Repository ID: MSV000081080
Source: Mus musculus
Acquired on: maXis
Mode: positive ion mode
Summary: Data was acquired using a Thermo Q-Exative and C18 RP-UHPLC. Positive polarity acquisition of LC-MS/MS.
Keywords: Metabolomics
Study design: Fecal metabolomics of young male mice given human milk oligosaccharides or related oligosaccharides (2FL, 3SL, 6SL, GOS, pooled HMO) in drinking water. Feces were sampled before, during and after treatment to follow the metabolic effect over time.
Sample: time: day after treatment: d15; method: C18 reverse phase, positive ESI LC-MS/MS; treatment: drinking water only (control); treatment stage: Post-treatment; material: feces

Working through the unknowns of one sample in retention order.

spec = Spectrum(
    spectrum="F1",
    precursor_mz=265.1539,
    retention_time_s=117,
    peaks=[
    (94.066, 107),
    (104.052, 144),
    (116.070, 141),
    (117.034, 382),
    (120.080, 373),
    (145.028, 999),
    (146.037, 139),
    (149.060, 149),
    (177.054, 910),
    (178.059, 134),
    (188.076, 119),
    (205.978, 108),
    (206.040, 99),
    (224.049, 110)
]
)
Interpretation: [M+H]+ of C14H20N2O3, probably Feruloylputrescine, COc1cc(C=CC(=O)NCCCCN)ccc1O.
Fragment ions: 94.066: C6H8N+ (loss of C8H13NO3); 116.070: C5H10NO2+ (loss of C9H11NO); 117.034: C8H5O+ (loss of C6H16N2O2); 120.080: C8H10N+ (loss of C6H11NO3); 145.028: C9H5O2+ (loss of C5H16N2O); 146.037: C9H6O2+•; 149.060: C9H9O2+ (loss of C5H12N2O); 177.054: C10H9O3+ feruloyl acylium
Ranked candidates for C14H20N2O3 [M+H]+: Feruloylputrescine, COc1cc(C=CC(=O)NCCCCN)ccc1O: 0.79; other: 0.21

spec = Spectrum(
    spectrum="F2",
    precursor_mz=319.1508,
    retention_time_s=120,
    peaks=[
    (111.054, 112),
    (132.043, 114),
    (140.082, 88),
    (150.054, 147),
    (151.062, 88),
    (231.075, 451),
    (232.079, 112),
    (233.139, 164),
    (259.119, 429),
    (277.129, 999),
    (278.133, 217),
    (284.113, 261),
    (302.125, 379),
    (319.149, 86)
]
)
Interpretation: Best ion formula, uncertain: C14H19N6O3+. This scan alone may not settle the call.
Fragment ions: 111.054: C5H7N2O+; 132.043: C6H4N4+•; 140.082: C6H10N3O+ (loss of C8H9N3O2); 150.054: C8H8NO2+ (loss of C6H11N5O); 151.062: C6H7N4O+ (loss of C8H12N2O2); 233.139: C12H17N4O+ (loss of C2H2N2O2); 259.119: C13H15N4O2+ (loss of CH4N2O); 277.129: C13H17N4O3+ (loss of CH2N2); 284.113: C14H14N5O2+ (loss of H2O + NH3); 302.125: C14H16N5O3+ (loss of NH3); 319.149: C14H19N6O3+ (precursor)

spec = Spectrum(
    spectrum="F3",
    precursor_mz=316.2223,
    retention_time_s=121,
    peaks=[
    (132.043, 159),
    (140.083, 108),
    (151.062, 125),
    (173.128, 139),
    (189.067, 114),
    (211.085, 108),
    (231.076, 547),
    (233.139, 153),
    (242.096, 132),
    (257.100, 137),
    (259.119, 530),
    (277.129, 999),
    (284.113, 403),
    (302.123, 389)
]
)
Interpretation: Best ion formula, uncertain: C15H30N3O4+. The call may need more than this one scan. Some main peaks are unassigned, so the spectrum may be mixed.

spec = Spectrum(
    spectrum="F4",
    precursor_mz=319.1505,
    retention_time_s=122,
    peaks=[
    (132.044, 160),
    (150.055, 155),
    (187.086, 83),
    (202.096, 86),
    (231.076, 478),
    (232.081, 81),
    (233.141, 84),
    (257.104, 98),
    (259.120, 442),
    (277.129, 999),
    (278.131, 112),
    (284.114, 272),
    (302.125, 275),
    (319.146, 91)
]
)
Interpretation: C14H19N6O3+; most likely C14H18N6O3 as [M+H]+. No structure assigned. This scan alone may not settle the call.
Fragment ions: 132.044: C8H6NO+ (loss of C6H13N5O2); 150.055: C8H8NO2+ (loss of C6H11N5O); 187.086: C11H11N2O+ (loss of C3H8N4O2); 231.076: C12H11N2O3+ (loss of C2H8N4); 257.104: C13H13N4O2+ (loss of CH6N2O); 259.120: C13H15N4O2+ (loss of CH4N2O); 277.129: C13H17N4O3+ (loss of CH2N2); 284.114: C14H14N5O2+ (loss of H2O + NH3); 302.125: C14H16N5O3+ (loss of NH3)

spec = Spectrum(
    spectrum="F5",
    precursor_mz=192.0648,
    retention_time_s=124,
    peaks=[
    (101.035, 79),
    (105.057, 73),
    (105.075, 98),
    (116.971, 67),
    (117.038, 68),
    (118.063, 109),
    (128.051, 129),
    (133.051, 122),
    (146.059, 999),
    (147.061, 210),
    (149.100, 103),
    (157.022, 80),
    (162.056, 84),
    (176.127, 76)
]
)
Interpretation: The ion is C10H10NO3+. This scan alone may not settle the call.

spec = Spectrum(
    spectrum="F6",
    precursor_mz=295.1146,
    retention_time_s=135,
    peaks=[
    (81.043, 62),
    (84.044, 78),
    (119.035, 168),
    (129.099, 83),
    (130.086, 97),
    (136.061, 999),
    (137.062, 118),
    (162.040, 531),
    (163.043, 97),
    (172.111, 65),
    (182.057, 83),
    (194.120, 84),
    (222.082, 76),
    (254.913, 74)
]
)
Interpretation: C11H15N6O4+; most likely C11H14N6O4 as [M+H]+. No structure assigned.
Fragment ions: 84.044: C4H6NO+; 119.035: C5H3N4+ (loss of C6H12N2O4); 130.086: C6H12NO2+ (loss of C5H3N5O2); 162.040: C6H4N5O+ (loss of C5H11NO3); 182.057: C7H8N3O3+ (loss of C4H7N3O)
Ranked candidates for C11H14N6O4 [M+H]+: NC(=O)Nc1ncnc2c1ncn2C1OC(CO)CC1O (in silico): 0.07; CNC(=O)C1OC(n2cnc3c(N)ncnc32)C(O)C1O: 0.04; CON=CC1OC(n2cnc3c(N)ncnc32)C(O)C1O: 0.03; other: 0.86

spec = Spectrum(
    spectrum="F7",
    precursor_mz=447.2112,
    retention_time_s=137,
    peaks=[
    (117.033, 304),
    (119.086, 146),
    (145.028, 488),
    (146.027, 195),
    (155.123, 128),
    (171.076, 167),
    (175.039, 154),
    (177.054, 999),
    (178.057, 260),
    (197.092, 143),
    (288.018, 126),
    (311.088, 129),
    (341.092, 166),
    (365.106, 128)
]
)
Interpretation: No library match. Formula: undetermined. By mass alone: 171.076 C7H11N2O3+, 119.086 C9H11+.

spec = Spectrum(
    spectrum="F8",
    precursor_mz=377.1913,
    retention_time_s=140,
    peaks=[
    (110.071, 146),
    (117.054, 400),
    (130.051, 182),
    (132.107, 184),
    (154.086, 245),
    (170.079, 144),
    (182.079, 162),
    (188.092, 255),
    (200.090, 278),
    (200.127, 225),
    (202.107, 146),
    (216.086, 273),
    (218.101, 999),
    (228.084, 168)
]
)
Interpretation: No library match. Formula: undetermined. By mass alone: 117.054 C5H9O3+.

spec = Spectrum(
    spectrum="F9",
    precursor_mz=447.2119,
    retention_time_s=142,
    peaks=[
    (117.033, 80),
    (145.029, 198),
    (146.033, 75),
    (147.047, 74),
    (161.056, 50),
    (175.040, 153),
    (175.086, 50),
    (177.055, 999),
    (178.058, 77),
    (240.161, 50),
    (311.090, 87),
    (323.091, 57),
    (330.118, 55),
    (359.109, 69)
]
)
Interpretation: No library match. Formula: undetermined.

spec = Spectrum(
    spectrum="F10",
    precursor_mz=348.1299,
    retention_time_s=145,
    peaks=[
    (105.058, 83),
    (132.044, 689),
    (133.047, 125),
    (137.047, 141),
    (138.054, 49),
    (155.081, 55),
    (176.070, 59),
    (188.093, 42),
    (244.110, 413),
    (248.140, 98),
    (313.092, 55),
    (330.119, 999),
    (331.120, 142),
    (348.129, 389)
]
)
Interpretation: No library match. Formula: undetermined. Precursor loses H2O to 330.119.

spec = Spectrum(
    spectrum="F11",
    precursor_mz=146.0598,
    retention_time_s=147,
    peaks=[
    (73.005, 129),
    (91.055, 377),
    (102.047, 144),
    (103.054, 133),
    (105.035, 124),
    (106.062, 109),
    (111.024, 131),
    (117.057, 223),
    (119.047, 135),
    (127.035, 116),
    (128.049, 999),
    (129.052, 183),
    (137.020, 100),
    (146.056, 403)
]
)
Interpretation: The ion is C9H8NO+. This scan alone may not settle the call.
Fragment ions: 91.055: C7H7+ (loss of C2HNO); 102.047: C8H6+•; 103.054: C8H7+ (loss of HNCO); 117.057: C8H7N+•; 128.049: C9H6N+ (loss of H2O)

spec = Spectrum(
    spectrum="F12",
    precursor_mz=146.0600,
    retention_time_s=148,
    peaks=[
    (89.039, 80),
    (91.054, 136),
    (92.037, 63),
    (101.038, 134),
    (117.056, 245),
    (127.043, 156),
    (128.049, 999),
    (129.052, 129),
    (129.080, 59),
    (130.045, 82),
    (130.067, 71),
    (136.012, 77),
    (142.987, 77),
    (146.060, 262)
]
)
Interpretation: The ion is C9H8NO+. This scan alone may not settle the call.
Fragment ions: 89.039: C7H5+ (loss of C2H3NO); 91.054: C7H7+ (loss of C2HNO); 101.038: C8H5+ (loss of CH3NO); 128.049: C9H6N+ (loss of H2O); 146.060: C9H8NO+ (precursor)

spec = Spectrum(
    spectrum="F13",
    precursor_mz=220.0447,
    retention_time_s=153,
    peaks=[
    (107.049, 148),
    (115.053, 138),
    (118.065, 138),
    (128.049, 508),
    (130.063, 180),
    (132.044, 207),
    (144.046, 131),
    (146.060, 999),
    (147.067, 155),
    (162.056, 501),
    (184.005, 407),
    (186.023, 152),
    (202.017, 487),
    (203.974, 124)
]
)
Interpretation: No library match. Formula: undetermined. By mass alone: 118.065 C8H8N+.

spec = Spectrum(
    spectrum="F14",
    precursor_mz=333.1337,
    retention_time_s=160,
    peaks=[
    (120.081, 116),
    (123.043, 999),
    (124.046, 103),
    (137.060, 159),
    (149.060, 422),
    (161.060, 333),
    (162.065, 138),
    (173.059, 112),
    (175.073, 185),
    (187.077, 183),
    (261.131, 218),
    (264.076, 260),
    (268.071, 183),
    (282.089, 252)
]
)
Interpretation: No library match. Formula: undetermined. Precursor loses C6H10O4 to 187.077. By mass alone: 120.081 C8H10N+.

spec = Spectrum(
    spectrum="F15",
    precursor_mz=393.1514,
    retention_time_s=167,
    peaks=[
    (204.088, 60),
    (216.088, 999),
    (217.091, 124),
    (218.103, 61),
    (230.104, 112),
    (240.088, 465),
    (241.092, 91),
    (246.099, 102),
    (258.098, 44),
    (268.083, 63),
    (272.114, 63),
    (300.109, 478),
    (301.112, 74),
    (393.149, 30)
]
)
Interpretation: [M+H]+ of C16H20N6O6; best candidate, uncertain: COC(=O)NC(C(=O)OC)C(O)Cc1c(C)nc2n(C)c3nc[nH]c3c(=O)n12. Class: Carboxylic acids and derivatives.
Fragment ions: 204.088: C9H10N5O+ (loss of C7H11NO5); 216.088: C10H10N5O+ (loss of C6H11NO5); 240.088: C12H10N5O+ (loss of C4H11NO5); 300.109: C14H14N5O3+ (loss of C2H7NO3); 393.149: C16H21N6O6+ (precursor)
Ranked candidates for C16H20N6O6 [M+H]+: COC(=O)NC(C(=O)OC)C(O)Cc1c(C)nc2n(C)c3nc[nH]c3c(=O)n12: 0.66; COC(=O)NC(CC(O)c1c(C)nc2n(C)c3nc[nH]c3c(=O)n12)C(=O)OC (in silico): 0.03; other: 0.31

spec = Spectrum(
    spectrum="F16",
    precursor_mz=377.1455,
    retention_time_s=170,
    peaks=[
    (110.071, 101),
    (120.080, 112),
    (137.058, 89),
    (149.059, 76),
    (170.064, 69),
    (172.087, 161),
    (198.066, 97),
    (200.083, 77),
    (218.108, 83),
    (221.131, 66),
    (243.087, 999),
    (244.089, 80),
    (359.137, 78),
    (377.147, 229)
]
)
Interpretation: [M+H]+ of C17H20N4O6; best candidate, uncertain: Riboflavin, Cc1cc2nc3c(=O)[nH]c(=O)nc-3n(CC(O)C(O)C(O)CO)c2cc1C. Class: Pteridines and derivatives.
Fragment ions: 110.071: C5H8N3+; 120.080: C8H10N+; 149.059: C9H9O2+; 172.087: C10H10N3+; 198.066: C11H8N3O+ (loss of C6H13NO5); 359.137: C17H19N4O5+ (loss of H2O); 377.147: C17H21N4O6+ (precursor)
Ranked candidates for C17H20N4O6 [M+H]+: Riboflavin, Cc1cc2nc3c(=O)[nH]c(=O)nc-3n(CC(O)C(O)C(O)CO)c2cc1C: 0.65; Cc1cc2nc(-c3nnco3)c(=O)n(CC(O)C(O)C(O)CO)c2cc1C: 0.09; Cc1cc2nc3[nH]c(=O)n(CC(O)C(O)C(O)CO)c(=O)c3nc2cc1C: 0.07; Cc1cccc2c1nc1c(=O)n(C)c(=O)nc-1n2CC(O)C(O)C(O)CO: 0.06; other: 0.13

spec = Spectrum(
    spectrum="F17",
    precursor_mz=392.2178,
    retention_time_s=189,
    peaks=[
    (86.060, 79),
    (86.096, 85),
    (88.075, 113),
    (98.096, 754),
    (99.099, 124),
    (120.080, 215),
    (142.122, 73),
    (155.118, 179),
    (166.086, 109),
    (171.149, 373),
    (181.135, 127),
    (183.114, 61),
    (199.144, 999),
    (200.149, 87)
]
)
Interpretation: Best ion formula, uncertain: C20H30N3O5+.
Fragment ions: 86.060: C4H8NO+; 86.096: C5H12N+; 88.075: C4H10NO+; 98.096: C6H12N+; 120.080: C8H10N+; 142.122: C8H16NO+; 155.118: C8H15N2O+; 166.086: C9H12NO2+; 171.149: C9H19N2O+; 199.144: C10H19N2O2+ (loss of C10H11NO3)

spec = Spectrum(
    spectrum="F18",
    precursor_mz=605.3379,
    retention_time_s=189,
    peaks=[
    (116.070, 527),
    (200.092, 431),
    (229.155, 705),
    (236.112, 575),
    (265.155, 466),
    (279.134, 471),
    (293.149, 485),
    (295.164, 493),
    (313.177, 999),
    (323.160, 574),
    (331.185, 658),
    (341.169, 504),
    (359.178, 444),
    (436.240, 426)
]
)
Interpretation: C27H49N4O11+; most likely C27H48N4O11 as [M+H]+. No structure assigned.
Fragment ions: 116.070: C5H10NO2+; 200.092: C9H14NO4+; 229.155: C11H21N2O3+; 265.155: C14H21N2O3+; 279.134: C14H19N2O4+; 293.149: C15H21N2O4+; 295.164: C15H23N2O4+; 313.177: C15H25N2O5+; 323.160: C16H23N2O5+; 331.185: C15H27N2O6+; 341.169: C16H25N2O6+; 359.178: C11H27N4O9+

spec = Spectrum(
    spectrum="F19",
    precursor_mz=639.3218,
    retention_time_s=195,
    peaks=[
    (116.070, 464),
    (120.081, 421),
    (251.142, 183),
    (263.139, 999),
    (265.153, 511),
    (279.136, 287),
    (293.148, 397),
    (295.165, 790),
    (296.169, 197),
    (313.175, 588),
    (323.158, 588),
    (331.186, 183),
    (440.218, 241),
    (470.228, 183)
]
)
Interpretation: Best ion formula, uncertain: C30H47N4O11+.
Fragment ions: 116.070: C5H10NO2+; 120.081: C8H10N+; 251.142: C18H19O+; 263.139: C14H19N2O3+; 265.153: C14H21N2O3+; 279.136: C17H17N3O+•; 293.148: C15H21N2O4+; 295.165: C15H23N2O4+; 313.175: C15H25N2O5+; 323.158: C16H23N2O5+; 331.186: C15H27N2O6+
Ranked candidates for C30H46N4O11 [M+H]+: CC(C)CC(NC(=O)C(NCC(=O)C(O)C(O)C(O)CO)C(C)O)C(=O)NC(Cc1ccccc1)C(=O)N1CCCC1C(=O)O (in silico): 0.14; other: 0.86

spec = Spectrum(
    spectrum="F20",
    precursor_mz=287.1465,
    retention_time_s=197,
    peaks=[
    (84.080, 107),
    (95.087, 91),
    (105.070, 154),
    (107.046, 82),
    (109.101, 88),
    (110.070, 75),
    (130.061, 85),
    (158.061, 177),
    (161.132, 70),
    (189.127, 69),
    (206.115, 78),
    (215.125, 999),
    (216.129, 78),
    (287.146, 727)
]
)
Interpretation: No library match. Formula: undetermined. By mass alone: 161.132 C12H17+, 109.101 C8H13+, 105.070 C8H9+, 84.080 C5H10N+.

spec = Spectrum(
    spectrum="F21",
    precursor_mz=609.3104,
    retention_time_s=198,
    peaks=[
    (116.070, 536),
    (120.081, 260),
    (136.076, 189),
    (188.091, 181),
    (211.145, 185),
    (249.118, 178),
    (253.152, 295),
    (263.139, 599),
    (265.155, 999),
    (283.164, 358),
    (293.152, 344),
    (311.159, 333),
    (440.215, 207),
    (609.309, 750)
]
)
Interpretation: C29H45N4O10+; most likely C29H44N4O10 as [M+H]+. No structure assigned. This scan alone may not settle the call.
Fragment ions: 116.070: C5H10NO2+; 120.081: C8H10N+; 136.076: C8H10NO+; 188.091: C8H14NO4+; 211.145: C11H19N2O2+; 249.118: C8H17N4O5+; 263.139: C14H19N2O3+; 265.155: C14H21N2O3+; 283.164: C14H23N2O4+; 311.159: C15H23N2O5+; 440.215: C21H32N2O8+•; 609.309: C29H45N4O10+ (precursor)

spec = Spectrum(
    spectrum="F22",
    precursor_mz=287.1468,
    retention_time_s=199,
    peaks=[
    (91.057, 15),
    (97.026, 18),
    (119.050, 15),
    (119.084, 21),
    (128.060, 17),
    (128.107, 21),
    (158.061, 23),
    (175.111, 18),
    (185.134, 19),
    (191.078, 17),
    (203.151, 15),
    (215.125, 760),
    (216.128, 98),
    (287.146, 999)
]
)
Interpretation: C12H24NaO6+; most likely C12H24O6 as [M+Na]+. No structure assigned. Class: Carboxylic acids and derivatives. This scan alone may not settle the call.
Fragment ions: 215.125: C9H20NaO4+ (loss of C3H4O2); 287.146: C12H24NaO6+ (precursor)
Ranked candidates for C12H24O6 [M+Na]+: 3-[2-[2-(2-propoxyethoxy)ethoxy]ethoxy]propanoic acid, CCCOCCOCCOCCOCCC(=O)O: 0.21; CC(O)COC(C)COC(C)COC(C)C(=O)O (in silico): 0.04; other: 0.75

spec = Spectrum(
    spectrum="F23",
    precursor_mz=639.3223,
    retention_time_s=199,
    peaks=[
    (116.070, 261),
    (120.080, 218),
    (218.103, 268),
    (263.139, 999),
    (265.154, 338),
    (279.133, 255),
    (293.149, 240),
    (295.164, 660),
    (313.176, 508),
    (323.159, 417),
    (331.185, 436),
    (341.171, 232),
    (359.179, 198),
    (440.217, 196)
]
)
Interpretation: Best ion formula, uncertain: C30H47N4O11+.
Fragment ions: 116.070: C5H10NO2+; 120.080: C8H10N+; 218.103: C9H16NO5+; 263.139: C14H19N2O3+; 265.154: C14H21N2O3+; 279.133: C14H19N2O4+; 293.149: C15H21N2O4+; 295.164: C15H23N2O4+; 313.176: C15H25N2O5+; 323.159: C16H23N2O5+; 331.185: C15H27N2O6+; 341.171: C16H25N2O6+
Ranked candidates for C30H46N4O11 [M+H]+: CC(C)CC(NC(=O)C(NCC(=O)C(O)C(O)C(O)CO)C(C)O)C(=O)NC(Cc1ccccc1)C(=O)N1CCCC1C(=O)O (in silico): 0.14; other: 0.86

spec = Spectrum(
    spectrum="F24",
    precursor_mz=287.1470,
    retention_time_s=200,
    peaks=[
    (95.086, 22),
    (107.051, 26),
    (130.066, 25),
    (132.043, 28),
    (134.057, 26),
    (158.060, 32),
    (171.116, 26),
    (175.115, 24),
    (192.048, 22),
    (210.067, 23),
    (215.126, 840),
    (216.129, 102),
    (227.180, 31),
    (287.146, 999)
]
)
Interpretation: C12H24NaO6+; most likely C12H24O6 as [M+Na]+. No structure assigned. This scan alone may not settle the call.
Fragment ions: 215.126: C9H20NaO4+ (loss of C3H4O2); 287.146: C12H24NaO6+ (precursor)
Ranked candidates for C12H24O6 [M+Na]+: 3-[2-[2-(2-propoxyethoxy)ethoxy]ethoxy]propanoic acid, CCCOCCOCCOCCOCCC(=O)O: 0.23; CC(O)COC(C)COC(C)COC(C)C(=O)O (in silico): 0.04; CC(C)OCCOCCOCCOCCC(=O)O: 0.03; other: 0.70

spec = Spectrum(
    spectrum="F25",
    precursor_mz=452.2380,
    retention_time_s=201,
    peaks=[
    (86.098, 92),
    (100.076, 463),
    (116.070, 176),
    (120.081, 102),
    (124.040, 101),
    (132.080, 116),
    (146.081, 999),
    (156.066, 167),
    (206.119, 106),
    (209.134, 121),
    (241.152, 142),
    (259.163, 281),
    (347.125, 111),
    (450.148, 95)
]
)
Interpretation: Best ion formula, uncertain: C22H34N3O7+. This scan alone may not settle the call.
Fragment ions: 100.076: C5H10NO+; 116.070: C5H10NO2+; 120.081: C8H10N+; 124.040: C6H6NO2+; 132.080: C9H10N+; 146.081: C6H12NO3+; 156.066: C7H10NO3+; 209.134: C16H17+

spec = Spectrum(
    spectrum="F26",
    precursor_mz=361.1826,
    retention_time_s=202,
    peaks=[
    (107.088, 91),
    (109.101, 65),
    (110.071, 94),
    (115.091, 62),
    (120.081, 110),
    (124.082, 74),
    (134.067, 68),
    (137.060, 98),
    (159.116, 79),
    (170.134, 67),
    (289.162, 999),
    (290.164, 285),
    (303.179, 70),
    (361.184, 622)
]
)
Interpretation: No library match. Formula: undetermined. By mass alone: 159.116 C12H15+, 120.081 C8H10N+, 110.071 C5H8N3+, 109.101 C8H13+.

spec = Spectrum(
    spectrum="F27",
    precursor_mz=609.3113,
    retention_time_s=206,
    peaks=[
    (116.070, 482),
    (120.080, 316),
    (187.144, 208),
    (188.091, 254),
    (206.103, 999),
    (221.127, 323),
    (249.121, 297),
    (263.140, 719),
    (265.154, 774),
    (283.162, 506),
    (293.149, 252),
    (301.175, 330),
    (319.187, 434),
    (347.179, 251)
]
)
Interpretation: C29H45N4O10+; most likely C29H44N4O10 as [M+H]+. No structure assigned. Class: Carboxylic acids and derivatives.
Fragment ions: 116.070: C5H10NO2+; 120.080: C8H10N+; 187.144: C9H19N2O2+; 188.091: C8H14NO4+; 206.103: C8H16NO5+; 221.127: C12H17N2O2+; 263.140: C14H19N2O3+; 265.154: C14H21N2O3+; 293.149: C15H21N2O4+; 301.175: C14H25N2O5+; 319.187: C14H27N2O6+

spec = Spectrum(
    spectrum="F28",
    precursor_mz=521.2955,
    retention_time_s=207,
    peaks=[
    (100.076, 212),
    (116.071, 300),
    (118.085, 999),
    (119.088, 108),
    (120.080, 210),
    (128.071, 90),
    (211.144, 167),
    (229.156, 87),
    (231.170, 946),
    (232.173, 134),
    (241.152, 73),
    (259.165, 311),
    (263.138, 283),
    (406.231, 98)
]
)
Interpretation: Best ion formula, uncertain: C26H41N4O7+.
Fragment ions: 100.076: C5H10NO+; 116.071: C5H10NO2+; 118.085: C5H12NO2+; 120.080: C8H10N+; 128.071: C6H10NO2+; 211.144: C11H19N2O2+; 229.156: C11H21N2O3+; 231.170: C11H23N2O3+; 259.165: C12H23N2O4+; 263.138: C14H19N2O3+; 406.231: C21H32N3O5+ (loss of C5H9NO2)

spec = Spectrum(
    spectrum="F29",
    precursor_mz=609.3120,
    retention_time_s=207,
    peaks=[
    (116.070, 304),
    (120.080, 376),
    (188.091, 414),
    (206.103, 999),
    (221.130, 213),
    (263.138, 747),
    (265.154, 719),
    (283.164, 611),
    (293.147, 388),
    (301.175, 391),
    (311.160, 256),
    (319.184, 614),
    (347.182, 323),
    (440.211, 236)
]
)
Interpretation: C29H45N4O10+; most likely C29H44N4O10 as [M+H]+. No structure assigned. Class: Carboxylic acids and derivatives.
Fragment ions: 116.070: C5H10NO2+; 120.080: C8H10N+; 188.091: C8H14NO4+; 206.103: C8H16NO5+; 221.130: C12H17N2O2+; 263.138: C14H19N2O3+; 265.154: C14H21N2O3+; 283.164: C14H23N2O4+; 293.147: C10H21N4O6+; 301.175: C14H25N2O5+; 311.160: C15H23N2O5+; 319.184: C14H27N2O6+; 347.182: C15H27N2O7+
